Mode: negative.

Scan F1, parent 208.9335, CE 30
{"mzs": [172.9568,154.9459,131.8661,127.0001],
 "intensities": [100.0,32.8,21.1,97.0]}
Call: Likely formula C7H5Cl3O ([M-H]-, ion C7H4Cl3O-). A better scan would help confirm this. Elutes at 303 s.
Peak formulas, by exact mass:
m/z 172.9568 C7H3Cl2O- (loss of HCl)

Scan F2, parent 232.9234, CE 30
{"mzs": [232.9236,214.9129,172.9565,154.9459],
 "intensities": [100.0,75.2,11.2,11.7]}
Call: Likely inorganic or metal-containing ion. Elutes at 305 s.

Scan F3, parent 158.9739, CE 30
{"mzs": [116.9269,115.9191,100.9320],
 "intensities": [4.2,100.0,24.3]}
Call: Likely inorganic or metal-containing ion. Elutes at 304 s.

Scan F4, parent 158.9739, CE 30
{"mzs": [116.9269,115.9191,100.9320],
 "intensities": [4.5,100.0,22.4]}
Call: Likely inorganic or metal-containing ion. Elutes at 307 s.

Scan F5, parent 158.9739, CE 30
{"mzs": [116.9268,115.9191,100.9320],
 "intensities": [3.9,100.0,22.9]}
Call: Likely inorganic or metal-containing ion. Elutes at 302 s.

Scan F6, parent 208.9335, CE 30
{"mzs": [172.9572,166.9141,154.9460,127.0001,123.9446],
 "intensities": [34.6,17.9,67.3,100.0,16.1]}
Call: Ion formula probably C7H4Cl3O-. A better scan would help confirm this. Elutes at 301 s.

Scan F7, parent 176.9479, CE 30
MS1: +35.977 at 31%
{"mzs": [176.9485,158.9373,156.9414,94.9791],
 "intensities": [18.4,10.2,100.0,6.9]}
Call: Mass differences fit H2O to 158.9373, HF to 156.9414. No formula scored well. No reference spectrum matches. Elutes at 301 s.

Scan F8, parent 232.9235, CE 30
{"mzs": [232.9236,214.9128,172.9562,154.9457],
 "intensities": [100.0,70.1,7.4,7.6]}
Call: Likely inorganic or metal-containing ion. Elutes at 299 s.

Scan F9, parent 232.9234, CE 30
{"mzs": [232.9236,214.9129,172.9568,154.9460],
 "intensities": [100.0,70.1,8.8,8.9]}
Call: Likely inorganic or metal-containing ion. Elutes at 310 s.

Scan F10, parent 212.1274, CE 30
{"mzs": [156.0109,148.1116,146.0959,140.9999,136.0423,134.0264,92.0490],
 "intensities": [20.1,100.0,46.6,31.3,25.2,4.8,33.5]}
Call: Mass differences fit CH2O2 + H2O to 148.1116. Formula candidates: C11H18NO3- 0.56. The first would be C11H19NO3 as [M-H]-. Under C11H18NO3-: fragment formulas: 148.1116 C10H14N-, 146.0959 C10H12N-, 92.0490 C6H6N-. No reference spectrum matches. The spectrum may be mixed. Elutes at 299 s.

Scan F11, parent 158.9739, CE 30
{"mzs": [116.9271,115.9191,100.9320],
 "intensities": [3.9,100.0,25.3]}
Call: Likely inorganic or metal-containing ion. Elutes at 309 s.

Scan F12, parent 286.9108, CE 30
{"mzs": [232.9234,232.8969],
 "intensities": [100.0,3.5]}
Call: Likely inorganic or metal-containing ion. A better scan would help confirm this. Elutes at 304 s.

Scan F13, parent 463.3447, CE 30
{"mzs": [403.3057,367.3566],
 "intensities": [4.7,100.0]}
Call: Formula candidates: C28H47O5- 0.11. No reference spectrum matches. The spectrum may be mixed. Elutes at 307 s.

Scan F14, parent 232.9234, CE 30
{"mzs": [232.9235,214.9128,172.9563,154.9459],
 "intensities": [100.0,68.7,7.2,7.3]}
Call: Likely inorganic or metal-containing ion. Elutes at 302 s.

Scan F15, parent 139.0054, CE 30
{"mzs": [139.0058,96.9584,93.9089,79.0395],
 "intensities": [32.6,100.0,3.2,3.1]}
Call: Likely inorganic or metal-containing ion. Elutes at 309 s.

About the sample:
Sample origin: Homo sapiens
MS platform: Thermo Q Exactive Plus Orbitrap
Time: time point 8
Method: CSH, negative mode
Material: jejunum lumen supernatant
Sample metadata: factor: Time point 8
Title: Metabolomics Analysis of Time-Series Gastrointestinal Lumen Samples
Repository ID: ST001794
